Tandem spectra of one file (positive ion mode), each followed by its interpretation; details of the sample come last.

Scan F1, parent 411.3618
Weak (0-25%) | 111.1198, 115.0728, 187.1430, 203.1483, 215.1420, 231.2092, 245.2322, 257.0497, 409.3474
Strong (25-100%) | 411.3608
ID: Best ion formula, uncertain: C29H47O+. A better scan would help confirm this. RT 557 s.

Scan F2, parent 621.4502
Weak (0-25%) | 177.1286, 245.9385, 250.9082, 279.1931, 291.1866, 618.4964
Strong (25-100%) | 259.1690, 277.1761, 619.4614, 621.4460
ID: Best ion formula, uncertain: C38H62NaO5+. This ion alone may not settle the call. RT 555 s.

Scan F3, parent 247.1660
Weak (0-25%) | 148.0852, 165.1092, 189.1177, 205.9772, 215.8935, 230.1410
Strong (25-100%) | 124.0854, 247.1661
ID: The ion is C12H19N6+. A better scan would help confirm this. Some main peaks are unassigned, so the spectrum may be mixed. RT 600 s.

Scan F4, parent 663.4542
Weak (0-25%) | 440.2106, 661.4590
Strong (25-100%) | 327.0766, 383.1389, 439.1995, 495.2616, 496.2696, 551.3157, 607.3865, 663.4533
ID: [M+H]+ of C42H63O4P; probably Tris(2,4-di-tert-butylphenyl)phosphate, CC(C)(C)c1ccc(OP(=O)(Oc2ccc(C(C)(C)C)cc2C(C)(C)C)Oc2ccc(C(C)(C)C)cc2C(C)(C)C)c(C(C)(C)C)c1 or a near isomer. RT 553 s.
Structure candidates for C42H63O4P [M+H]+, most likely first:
  0.50 Tris(2,4-di-tert-butylphenyl)phosphate, CC(C)(C)c1ccc(OP(=O)(Oc2ccc(C(C)(C)C)cc2C(C)(C)C)Oc2ccc(C(C)(C)C)cc2C(C)(C)C)c(C(C)(C)C)c1
  0.50 something else
Annotated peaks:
  327.0766 C18H16O4P+
  383.1389 C22H24O4P+
  439.1995 C26H32O4P+
  495.2616 C30H40O4P+
  607.3865 C38H56O4P+
  663.4533 precursor

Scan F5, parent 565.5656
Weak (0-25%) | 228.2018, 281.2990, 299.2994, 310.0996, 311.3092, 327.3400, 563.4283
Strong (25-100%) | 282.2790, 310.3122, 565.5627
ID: [M+H]+ of C36H72N2O2; probably N-[2-(hexadecanoylamino)ethyl]octadecanamide, CCCCCCCCCCCCCCCCCC(=O)NCCNC(=O)CCCCCCCCCCCCCCC or a near isomer. A better scan would help confirm this. RT 583 s.
Structure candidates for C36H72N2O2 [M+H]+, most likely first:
  0.74 N-[2-(hexadecanoylamino)ethyl]octadecanamide, CCCCCCCCCCCCCCCCCC(=O)NCCNC(=O)CCCCCCCCCCCCCCC
  0.26 something else
Annotated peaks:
  282.2790 C18H36NO+
  310.3122 C20H40NO+
  565.5627 precursor

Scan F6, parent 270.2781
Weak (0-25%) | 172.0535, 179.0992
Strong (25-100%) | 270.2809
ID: Best ion formula, uncertain: C17H36NO+. A better scan would help confirm this. RT 554 s.

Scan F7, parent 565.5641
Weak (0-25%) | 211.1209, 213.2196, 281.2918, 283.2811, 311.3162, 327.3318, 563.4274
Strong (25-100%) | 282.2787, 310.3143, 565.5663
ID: Best ion formula, uncertain: C36H73N2O2+. RT 585 s.

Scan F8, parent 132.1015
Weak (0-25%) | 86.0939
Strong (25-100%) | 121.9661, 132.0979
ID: Best ion formula, uncertain: C6H14NO2+. A better scan would help confirm this. Some main peaks are unassigned, so the spectrum may be mixed. RT 585 s.

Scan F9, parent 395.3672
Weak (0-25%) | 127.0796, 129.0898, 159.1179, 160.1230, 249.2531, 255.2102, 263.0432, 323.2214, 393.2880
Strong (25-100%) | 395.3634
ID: Best ion formula, uncertain: C29H47+. A better scan would help confirm this. RT 577 s.

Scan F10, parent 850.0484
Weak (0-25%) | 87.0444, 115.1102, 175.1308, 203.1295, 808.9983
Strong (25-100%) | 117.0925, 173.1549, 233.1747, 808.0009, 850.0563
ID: Precursor loses C3H6 to 808.0009. Small ions: 87.0444 C4H7O2+. Formula: undetermined. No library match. RT 571 s.

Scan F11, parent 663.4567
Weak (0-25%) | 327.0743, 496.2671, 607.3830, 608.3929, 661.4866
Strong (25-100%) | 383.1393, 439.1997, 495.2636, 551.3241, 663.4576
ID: Best ion formula, uncertain: C42H64O4P+. RT 554 s.
Structure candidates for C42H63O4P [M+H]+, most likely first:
  0.16 Tris(2,4-di-tert-butylphenyl)phosphate, CC(C)(C)c1ccc(OP(=O)(Oc2ccc(C(C)(C)C)cc2C(C)(C)C)Oc2ccc(C(C)(C)C)cc2C(C)(C)C)c(C(C)(C)C)c1
  0.84 something else
Annotated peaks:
  383.1393 C22H24O4P+
  439.1997 C26H32O4P+
  495.2636 C30H40O4P+
  551.3241 C34H48O4P+
  663.4576 precursor

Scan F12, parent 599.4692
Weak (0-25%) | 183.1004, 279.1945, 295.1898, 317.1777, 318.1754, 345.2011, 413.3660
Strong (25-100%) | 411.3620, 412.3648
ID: C38H63O5+; most likely C38H62O5 as [M+H]+. No structure assigned. RT 556 s.
Structure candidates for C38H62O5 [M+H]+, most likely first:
  0.15 CCC(CCC(C)C1CCC2C3C(=O)C=C4CC(OC(=O)CCCCCCCC(=O)O)CCC4(C)C3CCC12C)C(C)C (in silico)
  0.85 something else
Annotated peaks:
  295.1898 C17H27O4+
  411.3620 C29H47O+

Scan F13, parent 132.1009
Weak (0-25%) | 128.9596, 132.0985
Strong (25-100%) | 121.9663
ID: The ion is C6H14NO2+. A better scan would help confirm this. Some main peaks are unassigned, so the spectrum may be mixed. RT 589 s.

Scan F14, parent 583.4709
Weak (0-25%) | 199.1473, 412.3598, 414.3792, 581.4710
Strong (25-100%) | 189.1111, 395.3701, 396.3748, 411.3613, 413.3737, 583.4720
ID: Best ion formula, uncertain: C38H63O4+. This ion alone may not settle the call. RT 583 s.
Annotated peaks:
  189.1111 C9H17O4+
  199.1473 C15H19+
  411.3613 C29H47O+
  413.3737 C29H49O+
  583.4720 precursor

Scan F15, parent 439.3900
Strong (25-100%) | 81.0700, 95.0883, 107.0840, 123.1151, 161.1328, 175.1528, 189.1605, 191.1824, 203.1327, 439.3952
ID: Small ions: 161.1328 C12H17+, 81.0700 C6H9+. Formula: undetermined. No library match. RT 577 s.

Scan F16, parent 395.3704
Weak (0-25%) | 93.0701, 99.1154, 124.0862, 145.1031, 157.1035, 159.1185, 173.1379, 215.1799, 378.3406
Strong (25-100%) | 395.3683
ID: Small ions: 99.1154 C7H15+, 93.0701 C7H9+. Formula: undetermined. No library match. RT 578 s.

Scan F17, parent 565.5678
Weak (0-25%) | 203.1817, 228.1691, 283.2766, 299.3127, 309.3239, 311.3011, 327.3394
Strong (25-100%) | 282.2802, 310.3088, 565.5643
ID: Tentatively N-[2-(hexadecanoylamino)ethyl]octadecanamide, CCCCCCCCCCCCCCCCCC(=O)NCCNC(=O)CCCCCCCCCCCCCCC or a related isomer (C36H72N2O2, [M+H]+). A better scan would help confirm this. RT 581 s.
Structure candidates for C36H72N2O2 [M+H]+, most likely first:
  0.69 N-[2-(hexadecanoylamino)ethyl]octadecanamide, CCCCCCCCCCCCCCCCCC(=O)NCCNC(=O)CCCCCCCCCCCCCCC
  0.31 something else
Annotated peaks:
  282.2802 C18H36NO+
  309.3239 C20H41N2+
  310.3088 C20H40NO+
  565.5643 precursor

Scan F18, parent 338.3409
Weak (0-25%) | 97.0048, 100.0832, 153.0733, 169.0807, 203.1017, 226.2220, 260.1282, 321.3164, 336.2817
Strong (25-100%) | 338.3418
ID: Best ion formula, uncertain: C22H44NO+. A better scan would help confirm this. RT 576 s.

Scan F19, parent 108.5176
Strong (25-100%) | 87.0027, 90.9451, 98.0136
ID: Likely inorganic or metal-containing ion. A better scan would help confirm this. RT 599 s.

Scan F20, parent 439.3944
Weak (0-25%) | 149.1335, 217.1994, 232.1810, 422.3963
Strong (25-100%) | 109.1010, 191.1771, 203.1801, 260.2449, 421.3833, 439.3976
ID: Precursor loses H2O to 421.3833. Small ions: 149.1335 C11H17+, 109.1010 C8H13+. Formula: undetermined. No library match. RT 563 s.

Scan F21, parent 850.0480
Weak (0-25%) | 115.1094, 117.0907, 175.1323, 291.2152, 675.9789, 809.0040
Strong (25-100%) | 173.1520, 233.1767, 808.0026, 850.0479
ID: Precursor loses C3H6 to 808.0026. Formula: undetermined. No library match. RT 571 s.

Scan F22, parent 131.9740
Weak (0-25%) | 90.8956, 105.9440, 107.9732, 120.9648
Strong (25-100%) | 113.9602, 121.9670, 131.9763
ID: Likely inorganic or metal-containing ion. RT 601 s.

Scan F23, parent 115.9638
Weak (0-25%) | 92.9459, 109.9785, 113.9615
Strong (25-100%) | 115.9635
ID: Likely inorganic or metal-containing ion. A better scan would help confirm this. RT 599 s.

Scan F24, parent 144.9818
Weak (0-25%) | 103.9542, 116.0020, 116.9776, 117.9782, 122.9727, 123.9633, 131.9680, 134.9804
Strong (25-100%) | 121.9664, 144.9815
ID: Likely inorganic or metal-containing ion. RT 601 s.

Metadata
MS platform: maXis
Run type: blank
Title: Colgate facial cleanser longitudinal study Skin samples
